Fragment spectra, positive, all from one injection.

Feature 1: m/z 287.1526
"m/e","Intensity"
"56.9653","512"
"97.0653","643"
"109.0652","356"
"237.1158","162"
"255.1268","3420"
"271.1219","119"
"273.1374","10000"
Precursor loses CH4O to 255.1268. By mass alone: 97.0653 C6H9O+. No confident formula. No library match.

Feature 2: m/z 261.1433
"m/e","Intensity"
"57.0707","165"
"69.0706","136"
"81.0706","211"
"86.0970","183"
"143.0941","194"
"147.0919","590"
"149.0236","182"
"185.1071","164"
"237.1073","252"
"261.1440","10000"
By mass alone: 147.0919 C9H11N2+, 86.0970 C5H12N+, 81.0706 C6H9+. Possible markers: 86.0970 (leucine or isoleucine immonium). No confident formula. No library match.

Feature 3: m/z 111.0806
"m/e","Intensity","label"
"55.0187","696","C3H3O+ (loss of C4H8)"
"55.0551","3391","C4H7+ (loss of C3H4O)"
"67.0550","507","C5H7+ (loss of C2H4O)"
"69.0706","3718","C5H9+ (loss of C2H2O)"
"83.0498","457","C5H7O+ (loss of C2H4)"
"83.0862","916","C6H11+ (loss of CO)"
"91.0548","775",""
"93.0705","2488","C7H9+ (loss of H2O)"
"95.0498","444","C6H7O+ (loss of CH4)"
"111.0809","10000","C7H11O+ (precursor)"
Ion C7H11O+, likely [M+H]+ of C7H10O; structure open. Estimated probability 0.75.

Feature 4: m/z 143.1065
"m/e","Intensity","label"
"55.0551","7012","C4H7+ (loss of C4H8O2)"
"69.0707","1753","C5H9+ (loss of C3H6O2)"
"72.0815","1437",""
"83.0862","5825","C6H11+ (loss of C2H4O2)"
"84.9604","3333",""
"97.1017","10000","C7H13+ (loss of CH2O2)"
"107.0859","1150","C8H11+ (loss of 2 H2O)"
"116.9723","2864",""
"125.0964","3369","C8H13O+ (loss of H2O)"
"132.9789","1754",""
Ion C8H15O2+, likely [M+H]+ of C8H14O2; structure open. Estimated probability 0.89.
Ranked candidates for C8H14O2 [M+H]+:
- CCCC1CCCC(=O)O1, p=0.25
- gamma-Octanolactone, CCCCC1CCC(=O)O1, p=0.13
- 6,6-dimethyloxepan-2-one, CC1(C)CCCC(=O)OC1, p=0.03
- something else, p=0.59

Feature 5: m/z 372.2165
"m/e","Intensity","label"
"54.9849","112",""
"62.0610","519","C2H8NO+"
"86.0567","118",""
"102.0918","2136","C5H12NO+"
"121.1199","118",""
"123.1171","184",""
"202.1804","10000","C11H24NO2+ (loss of C11H6O2)"
"245.7400","135",""
"268.2636","135",""
"372.2173","1710","C22H30NO4+ (precursor)"
Best ion formula, uncertain: C22H30NO4+. Estimated probability 0.73.

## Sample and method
Instrument: Q Exactive
Preparation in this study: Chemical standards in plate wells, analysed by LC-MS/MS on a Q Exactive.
Study design: Chemical standards on a plate were run to build reference MS/MS spectra for a GNPS library using the MSMS-Chooser workflow. These are re-run samples from plate 2 after an instrument repair. There is no biological comparison.
This injection: run type: standard; method: Q Exactive, re-run after instrument repair; material: chemical standards (plate 2)
Title: MSMS-Chooser - GNPS00002 CORRECT
